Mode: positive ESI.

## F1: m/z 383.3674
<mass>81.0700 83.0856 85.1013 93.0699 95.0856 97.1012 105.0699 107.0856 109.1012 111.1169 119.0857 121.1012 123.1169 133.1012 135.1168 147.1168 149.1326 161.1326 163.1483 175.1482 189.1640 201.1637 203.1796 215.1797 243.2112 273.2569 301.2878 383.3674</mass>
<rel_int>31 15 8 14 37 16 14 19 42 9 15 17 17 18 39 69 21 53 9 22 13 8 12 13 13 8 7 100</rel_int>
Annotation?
The ion is C28H47+. Retention time: 320 s.
Annotated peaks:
383.3674: precursor
301.2878: C22H37+ (C6H10 lost)
273.2569: C20H33+
243.2112: C18H27+
215.1797: C16H23+
203.1796: C15H23+
201.1637: C15H21+
189.1640: C14H21+
175.1482: C13H19+
163.1483: C12H19+
161.1326: C12H17+
149.1326: C11H17+
147.1168: C11H15+
135.1168: C10H15+
133.1012: C10H13+
123.1169: C9H15+
121.1012: C9H13+
119.0857: C9H11+
111.1169: C8H15+
109.1012: C8H13+
107.0856: C8H11+
105.0699: C8H9+
97.1012: C7H13+
95.0856: C7H11+
93.0699: C7H9+
85.1013: C6H13+
83.0856: C6H11+
81.0700: C6H9+
Ranked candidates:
Campesterol, CC(C)C(C)CCC(C)C1CCC2C3CC=C4CC(O)CCC4(C)C3CCC12C as [M+H-H2O]+, p=0.30
6alpha-hydroxycampestanol, CC(C)C(C)CCC(C)C1CCC2C3CC(O)C4CC(O)CCC4(C)C3CCC12C as [M+H-2H2O]+, p=0.04
not listed, p=0.66

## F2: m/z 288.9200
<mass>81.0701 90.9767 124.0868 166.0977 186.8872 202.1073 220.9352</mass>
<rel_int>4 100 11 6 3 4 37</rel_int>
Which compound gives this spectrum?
Likely inorganic or metal-containing ion. Retention time: 272 s.

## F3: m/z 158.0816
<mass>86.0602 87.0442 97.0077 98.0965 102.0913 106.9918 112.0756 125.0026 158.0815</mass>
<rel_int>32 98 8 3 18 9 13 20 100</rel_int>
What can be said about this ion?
Ion formula probably C7H12NO3+. Retention time: 273 s.
Annotated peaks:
158.0815: precursor
112.0756: C6H10NO+ (CH2O2 lost)
102.0913: C5H12NO+ (C2O2 lost)
87.0442: C4H7O2+ (C3H5NO lost)
86.0602: C4H8NO+ (C3H4O2 lost)

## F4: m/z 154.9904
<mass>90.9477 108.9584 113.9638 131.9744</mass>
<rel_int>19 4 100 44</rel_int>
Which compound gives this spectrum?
Likely inorganic or metal-containing ion. Retention time: 304 s.

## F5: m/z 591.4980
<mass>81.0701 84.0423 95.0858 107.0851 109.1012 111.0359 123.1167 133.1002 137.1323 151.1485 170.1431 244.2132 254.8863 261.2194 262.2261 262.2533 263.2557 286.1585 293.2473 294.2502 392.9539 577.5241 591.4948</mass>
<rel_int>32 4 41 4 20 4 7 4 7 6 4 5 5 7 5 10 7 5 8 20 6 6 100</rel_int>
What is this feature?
Ion formula probably C37H67O5+. Retention time: 347 s.
Annotated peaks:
591.4948: precursor
293.2473: C19H33O2+
151.1485: C11H19+
137.1323: C10H17+
133.1002: C10H13+
123.1167: C9H15+
109.1012: C8H13+
107.0851: C8H11+
95.0858: C7H11+
81.0701: C6H9+

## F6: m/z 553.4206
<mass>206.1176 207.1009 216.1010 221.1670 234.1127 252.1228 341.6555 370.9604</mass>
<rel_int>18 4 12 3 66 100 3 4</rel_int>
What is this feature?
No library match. Tentative formulas, best first: C31H57N2O6+ (score 0.37, explains 79%). Retention time: 353 s.

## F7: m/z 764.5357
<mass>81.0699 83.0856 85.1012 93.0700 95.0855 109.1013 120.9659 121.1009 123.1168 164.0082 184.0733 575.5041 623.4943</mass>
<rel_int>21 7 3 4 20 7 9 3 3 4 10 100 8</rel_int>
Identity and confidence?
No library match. Formula: undetermined. Small ions: 109.1013 C8H13+, 95.0855 C7H11+, 83.0856 C6H11+, 81.0699 C6H9+. Retention time: 319 s.

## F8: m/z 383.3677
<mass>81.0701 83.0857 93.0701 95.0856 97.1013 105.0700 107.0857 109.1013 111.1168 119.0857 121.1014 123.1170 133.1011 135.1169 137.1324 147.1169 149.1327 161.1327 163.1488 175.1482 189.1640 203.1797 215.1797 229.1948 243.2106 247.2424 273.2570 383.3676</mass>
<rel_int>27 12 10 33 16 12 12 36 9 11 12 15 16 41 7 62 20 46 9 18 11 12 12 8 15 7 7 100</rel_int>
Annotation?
The ion is C28H47+. Retention time: 296 s.
Annotated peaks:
383.3676: precursor
273.2570: C20H33+
247.2424: C18H31+
243.2106: C18H27+
229.1948: C17H25+
215.1797: C16H23+
203.1797: C15H23+
189.1640: C14H21+
175.1482: C13H19+
163.1488: C12H19+
161.1327: C12H17+
149.1327: C11H17+
147.1169: C11H15+
137.1324: C10H17+
135.1169: C10H15+
133.1011: C10H13+
123.1170: C9H15+
121.1014: C9H13+
119.0857: C9H11+
111.1168: C8H15+
109.1013: C8H13+
107.0857: C8H11+
105.0700: C8H9+
97.1013: C7H13+
95.0856: C7H11+
93.0701: C7H9+
83.0857: C6H11+
81.0701: C6H9+
Ranked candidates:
Campesterol, CC(C)C(C)CCC(C)C1CCC2C3CC=C4CC(O)CCC4(C)C3CCC12C as [M+H-H2O]+, p=0.30
6alpha-hydroxycampestanol, CC(C)C(C)CCC(C)C1CCC2C3CC(O)C4CC(O)CCC4(C)C3CCC12C as [M+H-2H2O]+, p=0.04
not listed, p=0.66

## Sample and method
Mass spectrometer: Q-Exactive
Study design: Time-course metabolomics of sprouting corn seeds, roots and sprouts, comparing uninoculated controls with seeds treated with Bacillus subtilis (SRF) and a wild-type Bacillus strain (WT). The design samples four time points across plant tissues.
Sample: run type: blank
Project: Corn Time Laps II
Accession: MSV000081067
